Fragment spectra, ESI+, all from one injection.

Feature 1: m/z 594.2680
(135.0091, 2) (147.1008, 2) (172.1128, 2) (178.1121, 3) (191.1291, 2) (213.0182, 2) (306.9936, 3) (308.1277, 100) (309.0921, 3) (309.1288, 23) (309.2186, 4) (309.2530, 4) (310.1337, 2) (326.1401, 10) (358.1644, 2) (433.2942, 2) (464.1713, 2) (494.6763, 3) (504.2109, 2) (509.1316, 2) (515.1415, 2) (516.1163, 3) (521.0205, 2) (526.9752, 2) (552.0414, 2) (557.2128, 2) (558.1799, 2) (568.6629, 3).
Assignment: The ion is C34H38N2NaO6+. What was isolated is the M+1 isotope of that ion. Estimated probability 0.93. RT 3.9 min.

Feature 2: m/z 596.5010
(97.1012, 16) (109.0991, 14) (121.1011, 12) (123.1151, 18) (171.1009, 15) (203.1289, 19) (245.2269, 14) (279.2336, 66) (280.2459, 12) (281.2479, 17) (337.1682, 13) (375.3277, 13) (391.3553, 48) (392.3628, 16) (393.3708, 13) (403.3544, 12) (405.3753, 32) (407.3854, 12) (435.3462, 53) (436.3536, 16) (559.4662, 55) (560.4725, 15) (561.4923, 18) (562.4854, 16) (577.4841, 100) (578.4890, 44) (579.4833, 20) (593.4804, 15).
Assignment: Candidate ion formulas, none certain: C34H66N3O5+, score 0.12. Low-mass fragments fit 97.1012 C7H13+. RT 5.8 min.

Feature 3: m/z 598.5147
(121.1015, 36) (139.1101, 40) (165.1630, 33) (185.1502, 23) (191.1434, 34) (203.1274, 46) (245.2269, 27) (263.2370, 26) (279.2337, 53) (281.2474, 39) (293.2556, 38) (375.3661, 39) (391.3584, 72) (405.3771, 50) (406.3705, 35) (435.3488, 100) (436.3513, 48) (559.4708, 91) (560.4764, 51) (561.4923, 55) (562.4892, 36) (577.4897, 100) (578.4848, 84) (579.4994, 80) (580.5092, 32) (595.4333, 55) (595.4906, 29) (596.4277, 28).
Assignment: Tentative composition C36H69O6+. What was isolated is the M+1 isotope of that ion. Estimated probability 0.55. RT 5.8 min.

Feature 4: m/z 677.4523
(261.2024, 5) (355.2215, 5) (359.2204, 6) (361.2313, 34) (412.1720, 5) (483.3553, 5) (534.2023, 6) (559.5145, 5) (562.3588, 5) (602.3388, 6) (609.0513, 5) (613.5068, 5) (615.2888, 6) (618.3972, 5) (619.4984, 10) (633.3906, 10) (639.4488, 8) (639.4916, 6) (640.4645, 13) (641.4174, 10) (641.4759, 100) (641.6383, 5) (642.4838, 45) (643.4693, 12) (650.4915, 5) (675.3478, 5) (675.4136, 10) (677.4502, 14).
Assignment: Losses from the precursor: H2S to 643.4693, HCl to 641.4759. RT 6.0 min.

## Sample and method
Sample origin: Homo sapiens
Instrument: maXis
Study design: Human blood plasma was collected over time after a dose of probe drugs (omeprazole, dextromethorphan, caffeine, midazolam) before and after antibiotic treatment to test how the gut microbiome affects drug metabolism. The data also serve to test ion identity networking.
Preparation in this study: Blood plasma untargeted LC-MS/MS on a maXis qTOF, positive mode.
Material: blood plasma
Time: 360 min after dosing
Clinical group: before antibiotics
Method: LC-MS/MS positive mode maXis
Treatment: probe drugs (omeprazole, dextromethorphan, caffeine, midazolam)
Dataset: INN - Drug Metabolism Blood
Accession: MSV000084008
